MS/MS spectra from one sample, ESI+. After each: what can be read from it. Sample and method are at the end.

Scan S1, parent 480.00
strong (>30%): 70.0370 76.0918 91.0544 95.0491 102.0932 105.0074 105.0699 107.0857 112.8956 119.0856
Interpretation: Low-mass fragments fit 119.0856 C9H11+, 107.0857 C8H11+, 105.0699 C8H9+, 95.0491 C6H7O+, 91.0544 C7H7+. Often a marker: 91.0544 (benzyl or tropylium); isomers are possible. Formula: undetermined. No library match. Retention time: 822 s.

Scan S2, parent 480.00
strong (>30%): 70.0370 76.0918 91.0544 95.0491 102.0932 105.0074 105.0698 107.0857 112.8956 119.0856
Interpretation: Low-mass fragments fit 119.0856 C9H11+, 107.0857 C8H11+, 105.0698 C8H9+, 95.0491 C6H7O+, 91.0544 C7H7+. Often a marker: 91.0544 (benzyl or tropylium); isomers are possible. Formula: undetermined. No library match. Retention time: 823 s.

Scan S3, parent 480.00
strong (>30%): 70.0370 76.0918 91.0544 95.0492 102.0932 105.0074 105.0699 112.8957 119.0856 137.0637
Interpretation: Low-mass fragments fit 119.0856 C9H11+, 105.0699 C8H9+, 95.0492 C6H7O+, 91.0544 C7H7+. Often a marker: 91.0544 (benzyl or tropylium); isomers are possible. Formula: undetermined. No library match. Retention time: 823 s.

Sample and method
Species named by the depositors: Water
Sample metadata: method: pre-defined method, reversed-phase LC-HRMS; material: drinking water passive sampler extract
Keywords: Network
MassIVE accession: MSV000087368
